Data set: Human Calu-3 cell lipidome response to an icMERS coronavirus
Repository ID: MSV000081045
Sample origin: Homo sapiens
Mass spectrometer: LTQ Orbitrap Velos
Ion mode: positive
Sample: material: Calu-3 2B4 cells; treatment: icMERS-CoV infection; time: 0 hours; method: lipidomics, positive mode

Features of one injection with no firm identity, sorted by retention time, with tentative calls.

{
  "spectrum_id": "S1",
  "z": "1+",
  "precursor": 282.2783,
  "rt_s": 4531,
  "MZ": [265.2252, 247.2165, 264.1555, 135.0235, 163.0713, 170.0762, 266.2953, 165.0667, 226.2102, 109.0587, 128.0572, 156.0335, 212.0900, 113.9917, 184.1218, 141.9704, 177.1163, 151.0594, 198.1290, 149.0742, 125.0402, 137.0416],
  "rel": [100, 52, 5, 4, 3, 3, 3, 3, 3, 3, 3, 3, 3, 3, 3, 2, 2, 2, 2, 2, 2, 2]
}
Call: Best ion formula, uncertain: C18H36NO+. Much of the strong signal is not assigned to this ion.

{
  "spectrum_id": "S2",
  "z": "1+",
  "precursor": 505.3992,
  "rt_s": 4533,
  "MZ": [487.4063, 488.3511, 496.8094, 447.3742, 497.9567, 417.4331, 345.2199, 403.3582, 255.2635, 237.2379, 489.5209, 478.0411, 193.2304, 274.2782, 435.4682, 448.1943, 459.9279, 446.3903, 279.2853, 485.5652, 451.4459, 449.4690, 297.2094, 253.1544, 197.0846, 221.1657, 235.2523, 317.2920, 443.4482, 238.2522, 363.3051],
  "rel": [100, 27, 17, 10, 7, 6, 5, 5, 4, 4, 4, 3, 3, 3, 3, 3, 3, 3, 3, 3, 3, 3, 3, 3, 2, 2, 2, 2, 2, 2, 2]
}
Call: Best ion formula, uncertain: C30H53N2O4+. This scan alone may not settle the call. Much of the strong signal is not assigned to this ion.

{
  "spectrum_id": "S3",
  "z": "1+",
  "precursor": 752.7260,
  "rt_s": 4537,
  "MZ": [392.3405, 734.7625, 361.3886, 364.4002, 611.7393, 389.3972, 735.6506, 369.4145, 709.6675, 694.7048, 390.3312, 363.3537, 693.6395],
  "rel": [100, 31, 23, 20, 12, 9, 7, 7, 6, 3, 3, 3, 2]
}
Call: Best ion formula, uncertain: C51H94NO2+. This scan alone may not settle the call.

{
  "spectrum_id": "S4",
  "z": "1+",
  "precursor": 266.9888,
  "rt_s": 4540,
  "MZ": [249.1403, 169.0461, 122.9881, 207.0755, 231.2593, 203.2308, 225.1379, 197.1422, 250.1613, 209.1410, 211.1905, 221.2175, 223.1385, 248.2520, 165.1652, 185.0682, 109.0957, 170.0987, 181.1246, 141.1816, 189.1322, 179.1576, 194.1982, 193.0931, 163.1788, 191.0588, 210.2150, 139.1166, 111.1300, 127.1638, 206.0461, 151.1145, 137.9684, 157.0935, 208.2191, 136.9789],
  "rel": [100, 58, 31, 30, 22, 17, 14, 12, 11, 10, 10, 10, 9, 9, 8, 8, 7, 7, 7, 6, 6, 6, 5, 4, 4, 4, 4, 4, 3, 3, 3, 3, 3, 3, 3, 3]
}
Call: Reads as inorganic or metal-containing ion. This scan alone may not settle the call.

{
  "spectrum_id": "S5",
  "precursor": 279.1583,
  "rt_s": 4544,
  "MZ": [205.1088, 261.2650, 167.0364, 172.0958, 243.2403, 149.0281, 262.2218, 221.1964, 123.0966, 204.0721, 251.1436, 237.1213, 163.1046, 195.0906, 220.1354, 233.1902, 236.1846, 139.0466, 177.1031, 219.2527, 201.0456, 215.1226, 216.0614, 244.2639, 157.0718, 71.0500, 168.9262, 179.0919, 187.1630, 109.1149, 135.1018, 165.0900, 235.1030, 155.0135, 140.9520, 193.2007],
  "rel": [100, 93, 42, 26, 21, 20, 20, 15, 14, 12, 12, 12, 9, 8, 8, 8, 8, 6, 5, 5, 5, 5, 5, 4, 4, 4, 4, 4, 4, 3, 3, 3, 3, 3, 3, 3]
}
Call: Ion formula C16H23O4+; adduct and structure open. This scan alone may not settle the call. Much of the strong signal is not assigned to this ion.

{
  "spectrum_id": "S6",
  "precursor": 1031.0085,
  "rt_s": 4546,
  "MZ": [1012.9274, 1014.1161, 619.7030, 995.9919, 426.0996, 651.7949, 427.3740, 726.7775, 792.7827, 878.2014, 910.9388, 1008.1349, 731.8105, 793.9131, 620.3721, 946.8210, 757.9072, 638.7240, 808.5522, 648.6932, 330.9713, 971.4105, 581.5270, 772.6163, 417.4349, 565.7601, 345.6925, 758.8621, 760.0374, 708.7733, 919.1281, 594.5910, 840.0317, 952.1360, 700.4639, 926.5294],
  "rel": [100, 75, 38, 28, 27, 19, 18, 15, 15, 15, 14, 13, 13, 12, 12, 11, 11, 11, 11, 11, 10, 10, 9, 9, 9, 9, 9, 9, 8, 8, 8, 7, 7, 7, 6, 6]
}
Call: Best ion formula, uncertain: C67H132NO5+. This scan alone may not settle the call.

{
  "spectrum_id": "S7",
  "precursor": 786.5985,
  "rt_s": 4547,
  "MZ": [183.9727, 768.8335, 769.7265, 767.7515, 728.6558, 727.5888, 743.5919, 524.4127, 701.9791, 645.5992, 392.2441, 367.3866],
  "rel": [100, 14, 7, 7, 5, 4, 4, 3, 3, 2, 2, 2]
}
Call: Best ion formula, uncertain: C44H85NO8P+. Much of the strong signal is not assigned to this ion.

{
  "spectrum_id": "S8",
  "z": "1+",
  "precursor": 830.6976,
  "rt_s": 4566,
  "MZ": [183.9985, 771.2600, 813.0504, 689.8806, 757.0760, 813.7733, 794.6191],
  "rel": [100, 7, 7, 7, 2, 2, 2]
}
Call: Best ion formula, uncertain: C48H97NO7P+. This scan alone may not settle the call.

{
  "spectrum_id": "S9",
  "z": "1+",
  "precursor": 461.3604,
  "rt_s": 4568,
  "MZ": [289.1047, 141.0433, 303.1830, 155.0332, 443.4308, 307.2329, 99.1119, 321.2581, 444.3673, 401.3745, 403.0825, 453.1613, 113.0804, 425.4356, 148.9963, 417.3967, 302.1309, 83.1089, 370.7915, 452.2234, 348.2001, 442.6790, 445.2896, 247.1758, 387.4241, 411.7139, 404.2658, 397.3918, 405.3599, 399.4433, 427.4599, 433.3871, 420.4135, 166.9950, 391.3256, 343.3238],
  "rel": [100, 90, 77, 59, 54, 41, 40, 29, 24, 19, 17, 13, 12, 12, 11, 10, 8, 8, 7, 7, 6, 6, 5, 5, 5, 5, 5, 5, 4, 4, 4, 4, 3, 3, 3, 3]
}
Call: Best ion formula, uncertain: C29H49O4+. This scan alone may not settle the call. Much of the strong signal is not assigned to this ion.

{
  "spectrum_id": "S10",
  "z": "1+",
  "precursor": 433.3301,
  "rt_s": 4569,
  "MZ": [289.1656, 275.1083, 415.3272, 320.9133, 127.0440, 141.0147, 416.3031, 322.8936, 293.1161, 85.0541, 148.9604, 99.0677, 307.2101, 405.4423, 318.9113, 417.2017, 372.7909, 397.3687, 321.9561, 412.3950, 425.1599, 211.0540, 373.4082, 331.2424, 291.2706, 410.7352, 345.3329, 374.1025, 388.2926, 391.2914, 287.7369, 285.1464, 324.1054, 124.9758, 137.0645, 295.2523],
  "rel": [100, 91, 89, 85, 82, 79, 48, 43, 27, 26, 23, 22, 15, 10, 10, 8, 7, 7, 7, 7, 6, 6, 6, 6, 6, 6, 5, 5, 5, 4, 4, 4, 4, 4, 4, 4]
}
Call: Best ion formula, uncertain: C27H45O4+. This scan alone may not settle the call. Much of the strong signal is not assigned to this ion.

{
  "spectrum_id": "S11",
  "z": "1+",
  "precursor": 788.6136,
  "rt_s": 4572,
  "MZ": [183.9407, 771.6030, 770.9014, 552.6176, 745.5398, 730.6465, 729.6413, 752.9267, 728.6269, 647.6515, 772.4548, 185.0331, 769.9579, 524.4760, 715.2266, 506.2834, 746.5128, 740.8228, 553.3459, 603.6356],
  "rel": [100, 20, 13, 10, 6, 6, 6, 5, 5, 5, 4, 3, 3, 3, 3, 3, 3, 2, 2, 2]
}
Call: Tentatively the lipid PA 41:2 (C44H83O8P, [M+NH4]+).

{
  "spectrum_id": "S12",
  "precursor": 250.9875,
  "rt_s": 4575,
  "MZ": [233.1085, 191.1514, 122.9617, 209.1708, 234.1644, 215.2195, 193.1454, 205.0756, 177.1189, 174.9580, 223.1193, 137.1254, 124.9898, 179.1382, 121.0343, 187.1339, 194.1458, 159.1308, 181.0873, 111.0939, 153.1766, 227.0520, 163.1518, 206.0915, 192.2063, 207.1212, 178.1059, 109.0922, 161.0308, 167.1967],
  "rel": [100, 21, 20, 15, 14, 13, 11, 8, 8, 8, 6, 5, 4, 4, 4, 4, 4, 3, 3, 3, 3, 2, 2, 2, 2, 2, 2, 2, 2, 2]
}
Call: Reads as inorganic or metal-containing ion. This scan alone may not settle the call.

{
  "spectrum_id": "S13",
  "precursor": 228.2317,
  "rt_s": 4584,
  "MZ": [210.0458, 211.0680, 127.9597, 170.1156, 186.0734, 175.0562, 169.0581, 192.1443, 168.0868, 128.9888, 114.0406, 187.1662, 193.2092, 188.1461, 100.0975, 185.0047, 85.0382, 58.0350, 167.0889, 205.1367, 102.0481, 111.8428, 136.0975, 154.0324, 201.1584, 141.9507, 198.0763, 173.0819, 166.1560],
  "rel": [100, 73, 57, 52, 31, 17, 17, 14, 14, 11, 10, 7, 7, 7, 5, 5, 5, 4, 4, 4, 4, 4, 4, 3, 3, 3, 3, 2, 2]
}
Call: Best ion formula, uncertain: C14H30NO+. Much of the strong signal is not assigned to this ion.

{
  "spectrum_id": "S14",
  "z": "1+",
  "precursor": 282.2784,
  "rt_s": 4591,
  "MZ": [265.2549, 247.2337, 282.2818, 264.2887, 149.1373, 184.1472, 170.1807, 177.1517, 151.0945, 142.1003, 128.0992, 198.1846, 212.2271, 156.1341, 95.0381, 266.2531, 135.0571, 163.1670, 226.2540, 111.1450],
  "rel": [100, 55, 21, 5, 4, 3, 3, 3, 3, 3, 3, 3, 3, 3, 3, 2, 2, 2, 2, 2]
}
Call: Best ion formula, uncertain: C18H36NO+.

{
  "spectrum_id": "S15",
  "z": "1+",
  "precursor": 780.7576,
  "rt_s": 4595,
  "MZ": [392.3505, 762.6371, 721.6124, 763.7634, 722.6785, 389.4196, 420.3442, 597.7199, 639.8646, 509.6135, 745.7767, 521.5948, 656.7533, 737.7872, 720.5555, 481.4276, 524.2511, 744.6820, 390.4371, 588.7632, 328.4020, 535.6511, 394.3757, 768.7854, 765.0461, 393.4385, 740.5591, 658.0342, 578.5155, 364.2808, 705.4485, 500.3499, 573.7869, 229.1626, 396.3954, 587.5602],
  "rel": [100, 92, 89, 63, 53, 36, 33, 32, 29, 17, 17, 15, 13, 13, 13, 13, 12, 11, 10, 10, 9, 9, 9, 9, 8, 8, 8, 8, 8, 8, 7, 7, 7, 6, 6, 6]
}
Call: Best ion formula, uncertain: C53H98NO2+. Much of the strong signal is not assigned to this ion.

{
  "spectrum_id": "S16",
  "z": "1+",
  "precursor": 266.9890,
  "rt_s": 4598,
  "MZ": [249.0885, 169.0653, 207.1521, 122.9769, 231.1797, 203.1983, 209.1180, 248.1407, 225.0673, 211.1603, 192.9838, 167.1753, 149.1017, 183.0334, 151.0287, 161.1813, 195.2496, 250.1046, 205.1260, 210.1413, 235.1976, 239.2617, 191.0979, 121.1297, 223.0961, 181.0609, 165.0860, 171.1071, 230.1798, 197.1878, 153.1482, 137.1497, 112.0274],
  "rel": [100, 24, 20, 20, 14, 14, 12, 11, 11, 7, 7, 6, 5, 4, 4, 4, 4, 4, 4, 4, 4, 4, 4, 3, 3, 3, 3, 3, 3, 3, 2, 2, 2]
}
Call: Reads as inorganic or metal-containing ion. This scan alone may not settle the call.
